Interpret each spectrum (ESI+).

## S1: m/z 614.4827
87.043 9.4 = C4H7O2+, 89.061 44.1, 133.086 57.5 = C6H13O3+, 133.117 9.1, 135.117 7.6 = C10H15+, 157.085 9.4, 177.113 21.7 = C8H17O4+, 188.102 8.7, 221.138 11.2 = C10H21O5+, 227.125 12.6, 283.264 100.0 = C18H35O2+, 284.266 27.0, 315.287 7.8, 393.197 8.1, 415.257 7.8 = C18H39O10+, 423.296 7.6, 437.249 9.0, 614.474 8.0
Likely formula C31H64O10 ([M+NH4]+, ion C31H68NO10+). Likely class: Organooxygen compounds. A better scan would help confirm this. Eluted at 6.6 min.
Possible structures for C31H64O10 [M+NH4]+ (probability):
- CCCCCCCCCCCCCOCCOCCOCCOCCOCCOCCOCCOCCOCCO: 0.39
- CCCCCCCOCCOCCOCCOCCOCCOCCOCCOCCOCCOCCCCCC: 0.03
- not listed: 0.58

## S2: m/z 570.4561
81.071 5.3 = C6H9+, 89.060 19.8 = C4H9O2+, 109.100 6.5, 117.092 7.8 = C6H13O2+, 133.086 42.7 = C6H13O3+, 134.090 8.3, 144.078 6.6, 147.116 6.2 = C11H15+, 177.112 35.7 = C8H17O4+, 190.121 5.9, 221.141 8.6, 265.162 8.2, 283.171 14.8, 283.262 100.0 = C18H35O2+, 284.265 29.2, 371.230 7.6, 437.236 8.6, 553.427 6.9
Likely formula C29H60O9 ([M+NH4]+, ion C29H64NO9+). Likely class: Organooxygen compounds. Eluted at 6.6 min.
Possible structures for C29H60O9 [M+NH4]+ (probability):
- CCCCCCCCCCCCCOCCOCCOCCOCCOCCOCCOCCOCCO: 0.11
- CC(C)CCCCCCCCCCOCCOCCOCCOCCOCCOCCOCCOCCO: 0.05
- not listed: 0.84

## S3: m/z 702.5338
89.060 15.2 = C4H9O2+, 125.095 8.1, 133.086 41.3 = C6H13O3+, 146.095 10.1, 166.087 5.0 = C9H12NO2+, 177.112 25.5 = C8H17O4+, 188.101 7.5, 189.114 5.4, 190.120 6.9, 221.139 8.6 = C10H21O5+, 283.174 17.4 = C12H27O7+, 283.263 100.0 = C18H35O2+, 284.266 26.1, 315.288 7.2 = C19H39O3+, 377.216 6.0 = C18H33O8+, 469.331 6.1, 616.337 5.3, 702.531 6.2 = C35H76NO12+ (precursor)
Tentatively CCCCCCCCCCCCCOCCOCCOCCOCCOCCOCCOCCOCCOCCOCCOCCO or a related isomer (C35H72O12, [M+NH4]+). Likely class: Organooxygen compounds. Eluted at 6.6 min.
Possible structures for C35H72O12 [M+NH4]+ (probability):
- CCCCCCCCCCCCCOCCOCCOCCOCCOCCOCCOCCOCCOCCOCCOCCO: 0.39
- CC(C)CCCCCCCCCCOCCOCCOCCOCCOCCOCCOCCOCCOCCOCCOCCO: 0.07
- not listed: 0.54

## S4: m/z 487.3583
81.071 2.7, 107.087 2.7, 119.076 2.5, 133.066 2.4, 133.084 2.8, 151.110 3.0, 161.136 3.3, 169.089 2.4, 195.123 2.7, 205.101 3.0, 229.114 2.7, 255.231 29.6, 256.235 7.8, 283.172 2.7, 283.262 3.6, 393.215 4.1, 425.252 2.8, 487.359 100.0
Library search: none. No formula scored well. Fragments with one fitting formula: 81.071 C6H9+. Eluted at 6.7 min.

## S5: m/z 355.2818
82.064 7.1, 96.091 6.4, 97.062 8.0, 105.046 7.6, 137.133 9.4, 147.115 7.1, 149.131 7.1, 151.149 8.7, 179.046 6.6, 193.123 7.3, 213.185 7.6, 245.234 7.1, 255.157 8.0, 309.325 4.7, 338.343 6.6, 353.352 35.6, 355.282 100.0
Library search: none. No formula scored well. Fragments with one fitting formula: 151.149 C11H19+, 137.133 C10H17+. Eluted at 6.8 min.

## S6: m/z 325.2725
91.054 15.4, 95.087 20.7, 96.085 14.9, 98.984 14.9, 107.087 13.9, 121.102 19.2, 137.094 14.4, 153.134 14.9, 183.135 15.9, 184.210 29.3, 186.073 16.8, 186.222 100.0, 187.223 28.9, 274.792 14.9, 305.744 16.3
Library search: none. No formula scored well. Fragments with one fitting formula: 121.102 C9H13+, 107.087 C8H11+, 91.054 C7H7+. Possible markers: 91.054 (benzyl or tropylium). Eluted at 6.9 min.

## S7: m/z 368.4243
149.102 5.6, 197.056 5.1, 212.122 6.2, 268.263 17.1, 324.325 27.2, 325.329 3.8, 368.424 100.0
Ion formula probably C25H54N+. Eluted at 7.0 min.

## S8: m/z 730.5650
80.053 5.6, 87.043 5.9 = C4H7O2+, 89.061 9.4, 102.068 4.7, 117.092 6.6 = C6H13O2+, 133.086 18.6 = C6H13O3+, 134.091 6.3, 144.077 6.8, 173.153 16.5 = C10H21O2+, 177.113 12.3 = C8H17O4+, 227.128 10.0 = C12H19O4+, 239.148 6.0 = C10H23O6+, 283.264 10.9 = C18H35O2+, 309.287 5.4, 311.293 100.0 = C20H39O2+, 312.295 15.4, 727.393 4.7, 728.476 4.6
Ion formula probably C37H80NO12+. Eluted at 7.0 min.
Possible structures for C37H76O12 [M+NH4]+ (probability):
- CCCCCCCCCCCCCCCOCCOCCOCCOCCOCCOCCOCCOCCOCCOCCOCCO: 0.28
- not listed: 0.72

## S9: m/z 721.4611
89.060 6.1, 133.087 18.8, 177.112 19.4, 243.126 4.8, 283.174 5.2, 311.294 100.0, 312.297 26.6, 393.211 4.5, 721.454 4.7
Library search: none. No formula scored well. Fragments with one fitting formula: 133.087 C6H13O3+, 89.060 C4H9O2+. Possible markers: 133.087 (polyethylene glycol unit). Eluted at 7.0 min.

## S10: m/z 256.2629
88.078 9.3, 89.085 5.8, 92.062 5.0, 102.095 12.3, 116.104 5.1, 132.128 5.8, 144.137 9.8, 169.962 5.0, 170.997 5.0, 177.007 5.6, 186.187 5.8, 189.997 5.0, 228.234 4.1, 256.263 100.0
Likely formula C16H33NO ([M+H]+, ion C16H34NO+). Eluted at 7.0 min.

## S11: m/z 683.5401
89.061 5.8, 133.086 15.2, 177.111 12.7, 188.103 6.1, 283.263 5.3 = C18H35O2+, 311.293 100.0 = C20H39O2+, 312.295 26.8, 353.265 45.4 = C19H38NaO4+, 354.269 9.5, 421.238 4.9
The ion is C38H76NaO8+. A better scan would help confirm this. Eluted at 7.1 min.

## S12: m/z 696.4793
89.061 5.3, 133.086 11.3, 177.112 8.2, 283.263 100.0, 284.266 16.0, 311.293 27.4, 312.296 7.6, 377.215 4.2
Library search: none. No formula scored well. Fragments with one fitting formula: 133.086 C6H13O3+, 89.061 C4H9O2+. Eluted at 7.2 min.

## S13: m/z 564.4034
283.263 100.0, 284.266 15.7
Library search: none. Candidate ion formulas, none certain: C29H59NO7P+ 0.52. If right, neutral C29H58NO7P, [M+H]+. Eluted at 7.3 min.

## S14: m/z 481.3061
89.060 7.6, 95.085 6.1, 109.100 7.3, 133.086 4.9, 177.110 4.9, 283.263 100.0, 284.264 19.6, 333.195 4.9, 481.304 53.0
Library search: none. No formula scored well. Fragments with one fitting formula: 95.085 C7H11+, 89.060 C4H9O2+. Eluted at 7.4 min.

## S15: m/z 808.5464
89.060 1.6, 133.085 1.3, 184.074 12.1 = C5H15NO4P+, 192.106 1.5, 241.164 1.6, 283.260 8.2, 284.266 5.5, 285.271 4.0, 286.275 1.2, 311.294 7.6 = C20H39O2+, 367.309 1.4, 690.381 1.2, 804.545 1.4, 805.499 2.6, 805.556 1.7, 806.472 1.4, 806.519 1.3, 808.547 100.0 = C45H79NO9P+ (precursor)
Ion formula probably C45H79NO9P+. Eluted at 7.4 min.

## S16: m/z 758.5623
133.086 4.8 = C6H13O3+, 283.263 100.0 = C18H35O2+, 284.267 19.4, 311.294 13.5 = C20H39O2+
Likely CCCCCCCCCCCCCCCC(=O)OCCOCCOCCOCCOCCOCCOCCOCCOCCOCCOCCO or a close isomer (C38H76O13, [M+NH4]+). Likely class: Fatty Acyls. Eluted at 7.4 min.
Possible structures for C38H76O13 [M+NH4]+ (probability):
- CCCCCCCCCCCCCCCC(=O)OCCOCCOCCOCCOCCOCCOCCOCCOCCOCCOCCO: 0.71
- not listed: 0.29

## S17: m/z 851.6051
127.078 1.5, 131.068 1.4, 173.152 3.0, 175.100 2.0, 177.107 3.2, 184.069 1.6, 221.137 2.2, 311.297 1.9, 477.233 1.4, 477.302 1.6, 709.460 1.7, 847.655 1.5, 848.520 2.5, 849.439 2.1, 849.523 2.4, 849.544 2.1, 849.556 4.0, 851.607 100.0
Ion formula probably C43H88NaO14+. This ion alone may not settle the call. Eluted at 7.5 min.

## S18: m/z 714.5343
89.060 16.4 = C4H9O2+, 117.095 5.3, 125.096 4.6 = C8H13O+, 133.085 21.5 = C6H13O3+, 155.105 5.4, 177.109 11.5, 189.111 4.9, 227.129 9.9 = C12H19O4+, 281.242 4.8, 283.263 51.8 = C18H35O2+, 284.267 11.0, 311.293 100.0 = C20H39O2+, 312.296 26.0, 333.188 5.4, 339.322 7.2, 377.213 5.2, 421.236 5.3, 525.372 6.0
Tentatively CCCCCCCCCCCCCCCC(=O)OCCOCCOCCOCCOCCOCCOCCOCCOCCOCCO or a related isomer (C36H72O12, [M+NH4]+). Likely class: Fatty Acyls. A better scan would help confirm this. Eluted at 7.5 min.
Possible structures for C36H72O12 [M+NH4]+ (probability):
- CCCCCCCCCCCCCCCC(=O)OCCOCCOCCOCCOCCOCCOCCOCCOCCOCCO: 0.68
- not listed: 0.32

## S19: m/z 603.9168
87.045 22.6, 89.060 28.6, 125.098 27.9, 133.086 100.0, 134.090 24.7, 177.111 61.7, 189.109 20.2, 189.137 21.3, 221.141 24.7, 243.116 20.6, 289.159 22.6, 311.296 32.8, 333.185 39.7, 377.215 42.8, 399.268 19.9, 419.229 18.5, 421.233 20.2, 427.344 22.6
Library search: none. No formula scored well. Fragments with one fitting formula: 89.060 C4H9O2+, 87.045 C4H7O2+. Possible markers: 89.060 (polyethylene glycol unit). Eluted at 7.5 min.

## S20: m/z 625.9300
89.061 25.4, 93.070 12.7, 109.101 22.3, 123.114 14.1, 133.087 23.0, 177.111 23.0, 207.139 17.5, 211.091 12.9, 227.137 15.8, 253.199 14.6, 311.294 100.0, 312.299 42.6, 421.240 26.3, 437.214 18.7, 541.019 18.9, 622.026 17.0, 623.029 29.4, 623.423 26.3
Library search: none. No formula scored well. Fragments with one fitting formula: 109.101 C8H13+, 93.070 C7H9+, 89.061 C4H9O2+. Possible markers: 89.061 (polyethylene glycol unit). Eluted at 7.5 min.

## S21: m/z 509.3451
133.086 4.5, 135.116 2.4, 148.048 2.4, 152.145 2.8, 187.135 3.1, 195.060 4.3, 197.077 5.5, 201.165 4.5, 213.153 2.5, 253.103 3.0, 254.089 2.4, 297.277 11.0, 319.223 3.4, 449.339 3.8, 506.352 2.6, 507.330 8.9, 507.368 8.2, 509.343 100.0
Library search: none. No formula scored well. Fragments with one fitting formula: 135.116 C10H15+. Eluted at 7.6 min.

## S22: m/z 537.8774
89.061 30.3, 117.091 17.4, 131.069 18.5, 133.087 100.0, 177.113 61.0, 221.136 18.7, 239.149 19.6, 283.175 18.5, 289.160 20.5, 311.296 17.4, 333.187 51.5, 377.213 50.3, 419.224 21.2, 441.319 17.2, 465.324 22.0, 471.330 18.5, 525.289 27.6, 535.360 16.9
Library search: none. No formula scored well. Fragments with one fitting formula: 133.087 C6H13O3+, 89.061 C4H9O2+. Possible markers: 133.087 (polyethylene glycol unit), 89.061 (polyethylene glycol unit). Eluted at 7.6 min.

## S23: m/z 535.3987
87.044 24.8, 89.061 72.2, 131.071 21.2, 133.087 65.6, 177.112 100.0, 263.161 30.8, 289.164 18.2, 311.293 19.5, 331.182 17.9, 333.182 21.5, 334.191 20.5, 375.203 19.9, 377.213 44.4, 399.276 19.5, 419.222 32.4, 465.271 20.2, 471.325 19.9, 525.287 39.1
Ion formula probably C32H55O6+. Eluted at 7.6 min.

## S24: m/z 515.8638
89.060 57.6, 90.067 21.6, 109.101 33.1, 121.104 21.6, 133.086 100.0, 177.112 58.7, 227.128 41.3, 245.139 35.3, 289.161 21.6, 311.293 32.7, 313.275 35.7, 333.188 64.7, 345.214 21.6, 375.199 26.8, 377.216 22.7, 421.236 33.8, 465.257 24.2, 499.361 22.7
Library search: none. No formula scored well. Fragments with one fitting formula: 109.101 C8H13+, 89.060 C4H9O2+. Possible markers: 89.060 (polyethylene glycol unit). Eluted at 7.6 min.

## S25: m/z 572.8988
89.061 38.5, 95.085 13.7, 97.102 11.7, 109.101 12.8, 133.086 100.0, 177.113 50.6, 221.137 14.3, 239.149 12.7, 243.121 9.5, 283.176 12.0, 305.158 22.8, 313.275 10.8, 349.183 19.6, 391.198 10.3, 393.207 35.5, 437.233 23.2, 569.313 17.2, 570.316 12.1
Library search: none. No formula scored well. Fragments with one fitting formula: 109.101 C8H13+, 97.102 C7H13+, 89.061 C4H9O2+. Possible markers: 89.061 (polyethylene glycol unit). Eluted at 7.7 min.

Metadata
Organism or sample type: Homo sapiens
Instrument: maXis
Preparation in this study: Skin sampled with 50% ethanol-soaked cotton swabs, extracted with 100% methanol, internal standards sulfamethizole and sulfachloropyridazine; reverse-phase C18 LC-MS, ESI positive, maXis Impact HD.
Extract: methanol 100%
Time: clinic visit
Material: hand skin swab
Treatment: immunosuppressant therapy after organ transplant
Clinical group: transplant recipients, chronic illness
Side: Right
Method: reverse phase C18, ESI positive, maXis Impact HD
Project: ImmunosuppressantStudy Skin mzXML PUBLIC
